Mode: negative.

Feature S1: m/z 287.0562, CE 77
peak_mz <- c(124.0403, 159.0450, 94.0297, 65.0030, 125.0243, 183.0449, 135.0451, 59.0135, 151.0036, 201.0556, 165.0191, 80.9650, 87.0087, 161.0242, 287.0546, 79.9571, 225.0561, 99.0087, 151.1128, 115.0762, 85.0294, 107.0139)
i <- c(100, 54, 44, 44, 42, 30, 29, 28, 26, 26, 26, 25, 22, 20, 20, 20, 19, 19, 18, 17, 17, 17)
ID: C15H11O6-; most likely C15H12O6 as [M-H]-. No structure assigned. Estimated probability 0.97. The spectrum may be mixed. It comes off at 465 s.
Peaks: 59.0135: C2H3O2-; 65.0030: C4HO-; 85.0294: C4H5O2-; 87.0087: C3H3O3-; 99.0087: C4H3O3-; 125.0243: C6H5O3-; 135.0451: C8H7O2-; 159.0450: C10H7O2-; 161.0242: C9H5O3-; 165.0191: C8H5O4-; 183.0449: C12H7O2-; 201.0556: C12H9O3- (loss of C3H2O3); 225.0561: C14H9O3- (loss of CH2O3); 287.0546: C15H11O6- (precursor)

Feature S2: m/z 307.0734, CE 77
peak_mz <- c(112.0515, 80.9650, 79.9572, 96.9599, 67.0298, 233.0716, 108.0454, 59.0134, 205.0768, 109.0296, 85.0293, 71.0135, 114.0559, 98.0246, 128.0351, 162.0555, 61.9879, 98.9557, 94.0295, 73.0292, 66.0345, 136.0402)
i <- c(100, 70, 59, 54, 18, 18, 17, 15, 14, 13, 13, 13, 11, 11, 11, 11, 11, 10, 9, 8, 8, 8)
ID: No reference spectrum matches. No confident formula. By mass alone: 128.0351 C5H6NO3-, 114.0559 C5H8NO2-, 112.0515 C4H6N3O-, 109.0296 C6H5O2-, 108.0454 C6H6NO-, 98.0246 C4H4NO2-, 94.0295 C5H4NO-, 85.0293 C4H5O2-, 73.0292 C3H5O2-, 71.0135 C3H3O2-, 67.0298 C3H3N2-, 66.0345 C4H4N-, 59.0134 C2H3O2-. The spectrum may be mixed. It comes off at 465 s.

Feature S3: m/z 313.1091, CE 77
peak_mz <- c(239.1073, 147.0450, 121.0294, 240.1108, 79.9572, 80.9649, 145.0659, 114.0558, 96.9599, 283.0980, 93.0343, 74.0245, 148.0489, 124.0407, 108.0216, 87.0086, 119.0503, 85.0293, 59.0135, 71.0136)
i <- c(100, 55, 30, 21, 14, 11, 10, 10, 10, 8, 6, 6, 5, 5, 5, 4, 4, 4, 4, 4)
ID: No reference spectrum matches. No confident formula. Precursor loses C2H2O3 to 239.1073. By mass alone: 114.0558 C5H8NO2-, 93.0343 C6H5O-, 74.0245 C2H4NO2-. It comes off at 465 s.

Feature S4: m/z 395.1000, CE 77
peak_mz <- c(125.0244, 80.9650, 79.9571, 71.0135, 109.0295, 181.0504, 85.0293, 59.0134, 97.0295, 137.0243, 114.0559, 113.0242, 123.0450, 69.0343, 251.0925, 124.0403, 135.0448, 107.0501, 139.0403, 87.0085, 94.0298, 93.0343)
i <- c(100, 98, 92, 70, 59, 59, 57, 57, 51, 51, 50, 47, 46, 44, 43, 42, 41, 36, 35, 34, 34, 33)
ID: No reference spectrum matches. No confident formula. By mass alone: 139.0403 C7H7O3-, 125.0244 C6H5O3-, 124.0403 C6H6NO2-, 123.0450 C7H7O2-, 114.0559 C5H8NO2-, 113.0242 C5H5O3-, 109.0295 C6H5O2-, 107.0501 C7H7O-, 97.0295 C5H5O2-, 94.0298 C5H4NO-, 93.0343 C6H5O-, 87.0085 C3H3O3-, 85.0293 C4H5O2-, 71.0135 C3H3O2-, 69.0343 C4H5O-, 59.0134 C2H3O2-. It comes off at 466 s.

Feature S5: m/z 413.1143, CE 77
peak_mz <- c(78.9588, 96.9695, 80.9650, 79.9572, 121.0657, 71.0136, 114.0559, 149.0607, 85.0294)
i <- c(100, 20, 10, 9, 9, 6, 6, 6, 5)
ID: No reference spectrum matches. No confident formula. By mass alone: 121.0657 C8H9O-, 114.0559 C5H8NO2-, 71.0136 C3H3O2-. It comes off at 466 s.

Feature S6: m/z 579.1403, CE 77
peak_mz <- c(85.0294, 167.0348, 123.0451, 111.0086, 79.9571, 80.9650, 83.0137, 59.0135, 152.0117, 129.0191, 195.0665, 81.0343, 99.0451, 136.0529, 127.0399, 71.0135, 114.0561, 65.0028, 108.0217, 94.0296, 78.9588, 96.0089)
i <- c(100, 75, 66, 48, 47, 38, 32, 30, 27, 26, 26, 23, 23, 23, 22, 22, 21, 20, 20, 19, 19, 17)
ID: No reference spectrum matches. No confident formula. By mass alone: 129.0191 C5H5O4-, 127.0399 C6H7O3-, 123.0451 C7H7O2-, 114.0561 C5H8NO2-, 111.0086 C5H3O3-, 99.0451 C5H7O2-, 96.0089 C4H2NO2-, 94.0296 C5H4NO-, 85.0294 C4H5O2-, 83.0137 C4H3O2-, 81.0343 C5H5O-, 71.0135 C3H3O2-, 59.0135 C2H3O2-. It comes off at 467 s.

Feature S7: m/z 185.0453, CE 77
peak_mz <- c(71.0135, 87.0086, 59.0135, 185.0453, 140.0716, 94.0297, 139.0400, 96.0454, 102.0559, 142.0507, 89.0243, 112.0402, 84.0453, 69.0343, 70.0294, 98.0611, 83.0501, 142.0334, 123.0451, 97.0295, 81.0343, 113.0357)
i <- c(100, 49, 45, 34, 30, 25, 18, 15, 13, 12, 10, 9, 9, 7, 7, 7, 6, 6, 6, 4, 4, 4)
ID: Ion formula probably C8H9O5-. Estimated probability 0.79. It comes off at 468 s.
Peaks: 59.0135: C2H3O2-; 69.0343: C4H5O-; 71.0135: C3H3O2-; 81.0343: C5H5O-; 83.0501: C5H7O-; 87.0086: C3H3O3- (loss of C5H6O2); 89.0243: C3H5O3- (loss of C5H4O2); 97.0295: C5H5O2- (loss of C3H4O3); 123.0451: C7H7O2- (loss of CH2O3); 139.0400: C7H7O3- (loss of CH2O2); 185.0453: C8H9O5- (precursor)

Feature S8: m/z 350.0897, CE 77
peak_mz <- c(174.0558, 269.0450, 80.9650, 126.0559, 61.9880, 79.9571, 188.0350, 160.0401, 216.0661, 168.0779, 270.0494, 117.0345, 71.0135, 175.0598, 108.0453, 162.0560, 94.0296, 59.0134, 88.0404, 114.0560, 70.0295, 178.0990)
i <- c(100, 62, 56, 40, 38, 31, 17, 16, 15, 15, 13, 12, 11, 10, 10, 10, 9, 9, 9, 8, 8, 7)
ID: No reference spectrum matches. No confident formula. By mass alone: 168.0779 C7H10N3O2-, 126.0559 C6H8NO2-, 114.0560 C5H8NO2-, 108.0453 C6H6NO-, 94.0296 C5H4NO-, 88.0404 C3H6NO2-, 71.0135 C3H3O2-, 70.0295 C3H4NO-, 59.0134 C2H3O2-. It comes off at 470 s.

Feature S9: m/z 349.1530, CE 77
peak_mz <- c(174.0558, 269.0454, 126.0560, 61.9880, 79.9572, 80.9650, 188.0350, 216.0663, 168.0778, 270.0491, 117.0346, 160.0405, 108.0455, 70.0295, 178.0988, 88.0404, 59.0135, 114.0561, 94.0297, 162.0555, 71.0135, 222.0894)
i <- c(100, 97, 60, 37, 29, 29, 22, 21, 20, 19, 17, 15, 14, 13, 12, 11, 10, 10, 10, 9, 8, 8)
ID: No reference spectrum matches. No confident formula. By mass alone: 168.0778 C7H10N3O2-, 126.0560 C6H8NO2-, 114.0561 C5H8NO2-, 108.0455 C6H6NO-, 94.0297 C5H4NO-, 88.0404 C3H6NO2-, 71.0135 C3H3O2-, 70.0295 C3H4NO-, 59.0135 C2H3O2-. The spectrum may be mixed. It comes off at 470 s.

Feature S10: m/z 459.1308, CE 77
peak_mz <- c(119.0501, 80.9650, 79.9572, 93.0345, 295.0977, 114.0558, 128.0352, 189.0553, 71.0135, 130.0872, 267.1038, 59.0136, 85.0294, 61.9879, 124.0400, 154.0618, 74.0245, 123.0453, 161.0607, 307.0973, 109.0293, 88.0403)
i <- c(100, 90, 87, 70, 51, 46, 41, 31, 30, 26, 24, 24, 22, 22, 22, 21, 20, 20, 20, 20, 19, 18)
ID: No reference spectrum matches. No confident formula. By mass alone: 154.0618 C6H8N3O2-, 130.0872 C6H12NO2-, 128.0352 C5H6NO3-, 124.0400 C6H6NO2-, 123.0453 C7H7O2-, 114.0558 C5H8NO2-, 109.0293 C6H5O2-, 93.0345 C6H5O-, 88.0403 C3H6NO2-, 85.0294 C4H5O2-, 74.0245 C2H4NO2-, 71.0135 C3H3O2-, 59.0136 C2H3O2-. The spectrum may be mixed. It comes off at 471 s.

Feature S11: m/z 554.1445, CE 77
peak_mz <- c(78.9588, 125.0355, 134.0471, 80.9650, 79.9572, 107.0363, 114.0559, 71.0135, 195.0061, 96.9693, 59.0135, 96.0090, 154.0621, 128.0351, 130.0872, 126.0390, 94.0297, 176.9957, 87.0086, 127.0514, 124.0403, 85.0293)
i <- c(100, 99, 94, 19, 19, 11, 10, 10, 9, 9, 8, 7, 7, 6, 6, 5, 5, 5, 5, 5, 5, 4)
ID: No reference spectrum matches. No confident formula. By mass alone: 154.0621 C6H8N3O2-, 134.0471 C5H4N5-, 130.0872 C6H12NO2-, 128.0351 C5H6NO3-, 125.0355 C5H5N2O2-, 114.0559 C5H8NO2-, 107.0363 C4H3N4-, 96.0090 C4H2NO2-, 71.0135 C3H3O2-, 59.0135 C2H3O2-. It comes off at 471 s.

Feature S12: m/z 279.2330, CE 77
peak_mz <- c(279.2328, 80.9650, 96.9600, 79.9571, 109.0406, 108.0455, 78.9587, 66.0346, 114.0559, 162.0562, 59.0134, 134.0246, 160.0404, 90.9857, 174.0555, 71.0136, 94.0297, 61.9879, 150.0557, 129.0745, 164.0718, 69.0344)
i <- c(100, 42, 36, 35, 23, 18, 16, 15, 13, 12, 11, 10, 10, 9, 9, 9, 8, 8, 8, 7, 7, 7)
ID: Ion formula probably C18H31O2-. Some main peaks are unassigned, so the spectrum may be mixed. It comes off at 473 s.

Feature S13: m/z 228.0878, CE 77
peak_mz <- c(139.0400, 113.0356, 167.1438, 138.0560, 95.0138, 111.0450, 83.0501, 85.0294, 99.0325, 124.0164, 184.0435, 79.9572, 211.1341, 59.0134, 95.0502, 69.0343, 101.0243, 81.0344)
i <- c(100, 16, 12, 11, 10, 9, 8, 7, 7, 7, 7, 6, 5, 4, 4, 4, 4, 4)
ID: Ion formula probably C10H14NO5-. Estimated probability 0.83. It comes off at 473 s.
Peaks: 59.0134: C2H3O2-; 69.0343: C4H5O-; 81.0344: C5H5O-; 83.0501: C5H7O-; 85.0294: C4H5O2-; 95.0138: C5H3O2-; 95.0502: C6H7O-; 101.0243: C4H5O3-; 111.0450: C6H7O2-; 138.0560: C7H8NO2- (loss of C3H6O3); 139.0400: C7H7O3- (loss of C3H7NO2)

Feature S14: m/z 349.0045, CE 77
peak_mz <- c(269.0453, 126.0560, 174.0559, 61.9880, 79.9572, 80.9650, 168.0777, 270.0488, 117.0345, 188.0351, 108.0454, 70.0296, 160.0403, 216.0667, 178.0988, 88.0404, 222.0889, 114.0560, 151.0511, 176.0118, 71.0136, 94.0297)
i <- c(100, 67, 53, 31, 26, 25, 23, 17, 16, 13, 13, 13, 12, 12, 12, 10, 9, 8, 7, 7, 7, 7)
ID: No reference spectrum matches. No confident formula. By mass alone: 126.0560 C6H8NO2-, 114.0560 C5H8NO2-, 108.0454 C6H6NO-, 94.0297 C5H4NO-, 88.0404 C3H6NO2-, 71.0136 C3H3O2-, 70.0296 C3H4NO-. The spectrum may be mixed. It comes off at 474 s.

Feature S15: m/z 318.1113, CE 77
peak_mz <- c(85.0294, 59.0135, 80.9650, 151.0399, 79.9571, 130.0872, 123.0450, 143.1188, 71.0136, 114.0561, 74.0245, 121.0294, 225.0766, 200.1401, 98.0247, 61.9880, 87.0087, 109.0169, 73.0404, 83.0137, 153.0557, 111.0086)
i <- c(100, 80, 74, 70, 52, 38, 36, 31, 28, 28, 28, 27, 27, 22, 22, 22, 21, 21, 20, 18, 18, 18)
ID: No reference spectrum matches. No confident formula. By mass alone: 153.0557 C8H9O3-, 143.1188 C7H15N2O-, 130.0872 C6H12NO2-, 123.0450 C7H7O2-, 114.0561 C5H8NO2-, 111.0086 C5H3O3-, 98.0247 C4H4NO2-, 87.0087 C3H3O3-, 85.0294 C4H5O2-, 83.0137 C4H3O2-, 74.0245 C2H4NO2-, 73.0404 C2H5N2O-, 71.0136 C3H3O2-, 59.0135 C2H3O2-. The spectrum may be mixed. It comes off at 474 s.

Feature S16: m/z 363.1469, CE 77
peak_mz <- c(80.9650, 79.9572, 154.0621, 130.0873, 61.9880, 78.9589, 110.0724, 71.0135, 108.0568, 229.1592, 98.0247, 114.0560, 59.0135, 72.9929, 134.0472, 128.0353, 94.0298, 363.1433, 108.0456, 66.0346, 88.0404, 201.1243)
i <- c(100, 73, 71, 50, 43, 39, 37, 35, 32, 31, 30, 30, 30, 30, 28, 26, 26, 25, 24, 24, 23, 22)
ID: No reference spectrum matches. No confident formula. By mass alone: 154.0621 C6H8N3O2-, 134.0472 C5H4N5-, 130.0873 C6H12NO2-, 128.0353 C5H6NO3-, 114.0560 C5H8NO2-, 110.0724 C5H8N3-, 108.0568 C5H6N3-, 108.0456 C6H6NO-, 98.0247 C4H4NO2-, 94.0298 C5H4NO-, 88.0404 C3H6NO2-, 72.9929 C2HO3-, 71.0135 C3H3O2-, 66.0346 C4H4N-, 59.0135 C2H3O2-. The spectrum may be mixed. It comes off at 477 s.

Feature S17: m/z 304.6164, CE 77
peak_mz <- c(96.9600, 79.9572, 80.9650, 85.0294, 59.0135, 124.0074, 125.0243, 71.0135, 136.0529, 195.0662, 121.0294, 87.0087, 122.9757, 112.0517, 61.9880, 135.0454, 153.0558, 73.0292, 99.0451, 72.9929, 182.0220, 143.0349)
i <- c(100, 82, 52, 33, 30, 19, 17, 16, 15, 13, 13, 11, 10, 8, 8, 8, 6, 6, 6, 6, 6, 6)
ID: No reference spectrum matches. No confident formula. By mass alone: 99.0451 C5H7O2-, 87.0087 C3H3O3-, 85.0294 C4H5O2-, 73.0292 C3H5O2-, 72.9929 C2HO3-, 71.0135 C3H3O2-, 59.0135 C2H3O2-. The spectrum may be mixed. It comes off at 478 s.

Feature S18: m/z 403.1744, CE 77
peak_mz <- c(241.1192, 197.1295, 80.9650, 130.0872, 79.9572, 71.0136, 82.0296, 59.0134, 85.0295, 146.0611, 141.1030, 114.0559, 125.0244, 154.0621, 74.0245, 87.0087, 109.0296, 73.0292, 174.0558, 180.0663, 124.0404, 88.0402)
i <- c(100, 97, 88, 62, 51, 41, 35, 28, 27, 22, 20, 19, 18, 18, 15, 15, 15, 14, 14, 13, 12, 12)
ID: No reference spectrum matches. No confident formula. By mass alone: 154.0621 C6H8N3O2-, 141.1030 C7H13N2O-, 130.0872 C6H12NO2-, 125.0244 C6H5O3-, 124.0404 C6H6NO2-, 114.0559 C5H8NO2-, 109.0296 C6H5O2-, 88.0402 C3H6NO2-, 87.0087 C3H3O3-, 85.0295 C4H5O2-, 82.0296 C4H4NO-, 74.0245 C2H4NO2-, 73.0292 C3H5O2-, 71.0136 C3H3O2-, 59.0134 C2H3O2-. The spectrum may be mixed. It comes off at 478 s.

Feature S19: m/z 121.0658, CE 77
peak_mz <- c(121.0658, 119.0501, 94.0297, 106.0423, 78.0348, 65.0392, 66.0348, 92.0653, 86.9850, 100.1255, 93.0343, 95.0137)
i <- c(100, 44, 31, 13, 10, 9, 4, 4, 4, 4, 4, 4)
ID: The ion is C8H9O-. The spectrum may be mixed. It comes off at 479 s.

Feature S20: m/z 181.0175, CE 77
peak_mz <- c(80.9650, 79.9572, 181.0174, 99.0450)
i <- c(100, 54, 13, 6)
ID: C5H9O5S-; most likely C5H10O5S as [M-H]-. No structure assigned. Estimated probability 0.90. It comes off at 480 s.
Peaks: 80.9650: HO3S-; 99.0450: C5H7O2- (loss of H2O3S); 181.0174: C5H9O5S- (precursor)

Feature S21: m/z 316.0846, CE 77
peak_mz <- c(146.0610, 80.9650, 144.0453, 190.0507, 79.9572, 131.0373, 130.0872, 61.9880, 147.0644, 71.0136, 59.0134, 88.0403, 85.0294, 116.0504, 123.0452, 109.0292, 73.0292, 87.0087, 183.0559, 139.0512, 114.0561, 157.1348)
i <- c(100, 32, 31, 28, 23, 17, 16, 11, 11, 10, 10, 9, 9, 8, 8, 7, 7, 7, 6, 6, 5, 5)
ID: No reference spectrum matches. Candidate ion formulas, none certain: C13H18NO6S-, score 0.15. By mass alone: 130.0872 C6H12NO2-, 123.0452 C7H7O2-, 116.0504 C8H6N-, 114.0561 C5H8NO2-, 109.0292 C6H5O2-, 88.0403 C3H6NO2-, 87.0087 C3H3O3-, 85.0294 C4H5O2-, 73.0292 C3H5O2-, 71.0136 C3H3O2-, 59.0134 C2H3O2-. It comes off at 481 s.

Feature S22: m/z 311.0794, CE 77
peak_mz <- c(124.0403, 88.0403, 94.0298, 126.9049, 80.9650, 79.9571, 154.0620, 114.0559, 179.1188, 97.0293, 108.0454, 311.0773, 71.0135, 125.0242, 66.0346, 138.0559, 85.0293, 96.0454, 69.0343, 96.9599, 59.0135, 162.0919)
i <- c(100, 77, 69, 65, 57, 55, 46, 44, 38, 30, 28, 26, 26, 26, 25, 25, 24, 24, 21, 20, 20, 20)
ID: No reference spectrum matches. No confident formula. By mass alone: 154.0620 C6H8N3O2-, 138.0559 C7H8NO2-, 125.0242 C6H5O3-, 124.0403 C6H6NO2-, 114.0559 C5H8NO2-, 108.0454 C6H6NO-, 97.0293 C5H5O2-, 96.0454 C5H6NO-, 94.0298 C5H4NO-, 88.0403 C3H6NO2-, 85.0293 C4H5O2-, 71.0135 C3H3O2-, 69.0343 C4H5O-, 66.0346 C4H4N-, 59.0135 C2H3O2-. The spectrum may be mixed. It comes off at 481 s.

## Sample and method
Source given for the study: Mus musculus
Instrument: Thermo Q Exactive Orbitrap
This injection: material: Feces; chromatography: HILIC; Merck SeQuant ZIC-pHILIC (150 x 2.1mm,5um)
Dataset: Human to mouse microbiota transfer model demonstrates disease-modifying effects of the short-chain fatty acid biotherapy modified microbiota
